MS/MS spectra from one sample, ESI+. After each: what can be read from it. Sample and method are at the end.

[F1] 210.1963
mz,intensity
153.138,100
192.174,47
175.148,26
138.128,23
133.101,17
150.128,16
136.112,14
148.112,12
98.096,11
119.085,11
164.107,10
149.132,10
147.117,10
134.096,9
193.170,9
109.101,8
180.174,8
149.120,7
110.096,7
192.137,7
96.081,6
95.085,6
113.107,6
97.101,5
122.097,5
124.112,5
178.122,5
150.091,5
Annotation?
Likely formula C12H23N3 ([M+H]+, ion C12H24N3+). This scan alone may not settle the call. (p = 0.79). tR 10.2 min.
Fragment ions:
m/z 95.085 C7H11+
m/z 96.081 C6H10N+
m/z 97.101 C7H13+
m/z 98.096 C6H12N+
m/z 109.101 C8H13+
m/z 110.096 C7H12N+
m/z 113.107 C6H13N2+ (loss of C6H11N)
m/z 122.097 C8H12N+ (loss of C4H12N2)
m/z 124.112 C8H14N+ (loss of C4H10N2)
m/z 136.112 C9H14N+ (loss of C3H10N2)
m/z 138.128 C9H16N+ (loss of C3H8N2)
m/z 149.132 C11H17+ (loss of CH7N3)
m/z 150.128 C10H16N+ (loss of C2H8N2)
m/z 153.138 C9H17N2+ (loss of C3H7N)
m/z 193.170 C12H21N2+ (loss of NH3)

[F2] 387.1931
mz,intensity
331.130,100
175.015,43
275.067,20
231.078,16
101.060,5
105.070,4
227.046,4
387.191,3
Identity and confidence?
Precursor loses C4H8 to 331.130. Ranked ion formulas (unconfirmed): C19H32O6P+, score 0.31. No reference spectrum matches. tR 10.2 min.

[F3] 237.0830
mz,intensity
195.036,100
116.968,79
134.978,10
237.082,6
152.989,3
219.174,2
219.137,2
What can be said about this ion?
Likely calcium adduct ion: CaC8H21O3S+. (p = 0.93). tR 10.3 min.

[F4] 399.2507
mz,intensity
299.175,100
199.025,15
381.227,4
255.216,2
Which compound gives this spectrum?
Composition C18H40O7P+; not identified further. This scan alone may not settle the call. tR 10.3 min.

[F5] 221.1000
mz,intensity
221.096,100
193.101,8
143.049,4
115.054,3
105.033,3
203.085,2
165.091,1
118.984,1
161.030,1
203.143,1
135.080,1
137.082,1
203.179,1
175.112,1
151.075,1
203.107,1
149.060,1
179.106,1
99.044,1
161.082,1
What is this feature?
Small ions: 137.082 C6H9N4+, 135.080 C9H11O+, 115.054 C9H7+, 99.044 C5H7O2+. No formula scored well. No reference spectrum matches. tR 10.3 min.

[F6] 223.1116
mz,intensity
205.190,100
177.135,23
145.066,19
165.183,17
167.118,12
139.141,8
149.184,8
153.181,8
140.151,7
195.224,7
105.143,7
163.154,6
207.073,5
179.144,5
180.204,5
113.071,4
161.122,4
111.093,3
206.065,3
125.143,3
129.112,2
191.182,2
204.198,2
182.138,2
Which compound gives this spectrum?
Composition C16H15O+; not identified further. This scan alone may not settle the call. Much of the strong signal is not assigned to this ion. tR 10.4 min.

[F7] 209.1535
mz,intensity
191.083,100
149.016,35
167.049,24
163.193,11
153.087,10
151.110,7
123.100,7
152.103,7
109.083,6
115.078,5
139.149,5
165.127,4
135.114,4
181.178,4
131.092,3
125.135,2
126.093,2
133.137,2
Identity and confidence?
Tentative composition C13H21O2+. This spectrum alone may not be enough to confirm it. Much of the strong signal is not assigned to this ion. tR 10.5 min.

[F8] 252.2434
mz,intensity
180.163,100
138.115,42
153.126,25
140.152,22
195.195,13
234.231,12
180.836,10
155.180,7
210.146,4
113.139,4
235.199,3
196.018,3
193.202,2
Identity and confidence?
Likely formula C15H29N3 ([M+H]+, ion C15H30N3+). This scan alone may not settle the call. (p = 0.91). tR 10.5 min.
Fragment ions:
m/z 155.180 C11H23+ (loss of C4H7N3)

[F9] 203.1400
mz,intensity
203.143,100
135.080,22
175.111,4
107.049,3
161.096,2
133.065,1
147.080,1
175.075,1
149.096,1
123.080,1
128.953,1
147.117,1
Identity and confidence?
Likely formula C14H18O ([M+H]+, ion C14H19O+). (p = 0.75). tR 10.5 min.
Fragment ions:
m/z 107.049 C7H7O+ (loss of C7H12)
m/z 133.065 C9H9O+ (loss of C5H10)
m/z 135.080 C9H11O+ (loss of C5H8)
m/z 147.080 C10H11O+ (loss of C4H8)
m/z 149.096 C10H13O+ (loss of C4H6)
m/z 161.096 C11H13O+ (loss of C3H6)
m/z 175.111 C12H15O+ (loss of C2H4)
m/z 203.143 C14H19O+ precursor

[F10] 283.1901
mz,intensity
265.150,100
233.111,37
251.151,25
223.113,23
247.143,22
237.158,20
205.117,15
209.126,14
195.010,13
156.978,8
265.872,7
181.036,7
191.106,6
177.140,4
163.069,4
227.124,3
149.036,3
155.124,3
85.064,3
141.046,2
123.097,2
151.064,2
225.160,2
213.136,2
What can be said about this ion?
Tentative composition C16H27O4+. This scan alone may not settle the call. Much of the strong signal is not assigned to this ion. tR 10.6 min.

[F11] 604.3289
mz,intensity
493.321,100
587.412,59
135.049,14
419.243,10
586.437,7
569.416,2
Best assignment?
Tentative composition C36H46NO7+. This scan alone may not settle the call. tR 10.6 min.

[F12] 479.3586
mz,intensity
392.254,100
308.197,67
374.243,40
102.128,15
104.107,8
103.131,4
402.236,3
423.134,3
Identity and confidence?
Small ions: 104.107 C5H14NO+, 102.128 C6H16N+. Ranked ion formulas (unconfirmed): C26H47N4O4+, score 0.30. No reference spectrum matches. tR 10.7 min.

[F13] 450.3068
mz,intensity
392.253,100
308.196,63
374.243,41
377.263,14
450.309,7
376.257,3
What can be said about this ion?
No formula scored well. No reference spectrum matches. tR 10.8 min.

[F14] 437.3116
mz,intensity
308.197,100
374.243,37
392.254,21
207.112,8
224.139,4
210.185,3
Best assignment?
Precursor loses C2H7N to 392.254. Ranked ion formulas (unconfirmed): C23H41N4O4+, score 0.69. The first would be C23H40N4O4 as [M+H]+. If C23H41N4O4+: assigned ions: 392.254 C21H34N3O4+, 374.243 C21H32N3O3+, 308.197 C16H26N3O3+, 224.139 C11H18N3O2+, 207.112 C11H15N2O2+. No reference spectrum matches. tR 10.9 min.

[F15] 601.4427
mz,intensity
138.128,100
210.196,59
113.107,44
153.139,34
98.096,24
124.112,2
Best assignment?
Small ions: 153.139 C9H17N2+, 138.128 C9H16N+, 113.107 C6H13N2+, 98.096 C6H12N+. No formula scored well. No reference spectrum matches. tR 11.0 min.

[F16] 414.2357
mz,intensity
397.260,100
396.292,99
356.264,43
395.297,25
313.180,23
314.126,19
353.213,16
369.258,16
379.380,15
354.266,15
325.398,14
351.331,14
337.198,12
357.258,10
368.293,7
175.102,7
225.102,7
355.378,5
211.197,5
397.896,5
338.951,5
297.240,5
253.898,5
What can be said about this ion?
Tentative composition C21H33N3NaO4+. Another ion of the same compound would help confirm this. tR 11.0 min.

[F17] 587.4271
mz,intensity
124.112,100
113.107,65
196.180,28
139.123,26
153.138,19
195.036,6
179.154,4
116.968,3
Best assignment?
Small ions: 153.138 C9H17N2+, 139.123 C8H15N2+, 124.112 C8H14N+, 113.107 C6H13N2+. No formula scored well. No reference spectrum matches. tR 11.0 min.

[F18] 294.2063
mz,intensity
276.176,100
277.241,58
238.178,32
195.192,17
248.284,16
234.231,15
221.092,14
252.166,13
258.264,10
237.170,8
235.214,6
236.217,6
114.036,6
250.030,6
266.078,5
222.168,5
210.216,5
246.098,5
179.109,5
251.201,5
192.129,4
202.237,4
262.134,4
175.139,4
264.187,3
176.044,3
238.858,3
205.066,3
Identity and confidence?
Tentative composition C17H28NO3+. Much of the strong signal is not assigned to this ion. tR 11.1 min.

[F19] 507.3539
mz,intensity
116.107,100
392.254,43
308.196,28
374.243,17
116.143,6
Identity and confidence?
Small ions: 116.143 C7H18N+, 116.107 C6H14NO+. Ranked ion formulas (unconfirmed): C27H47N4O5+, score 0.20. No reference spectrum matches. tR 11.1 min.

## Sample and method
Sample origin: Homo sapiens
MS platform: LTQ Orbitrap Velos
Preparation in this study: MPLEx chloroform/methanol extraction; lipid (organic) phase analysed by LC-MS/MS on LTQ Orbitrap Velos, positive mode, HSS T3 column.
Sample: material: primary human airway epithelial cells; time: 0 h; extract: MPLEx chloroform/methanol, organic phase; treatment: icMERS-CoV infection; method: lipidomics, positive mode, LTQ Orbitrap Velos, HSS T3 column
Study: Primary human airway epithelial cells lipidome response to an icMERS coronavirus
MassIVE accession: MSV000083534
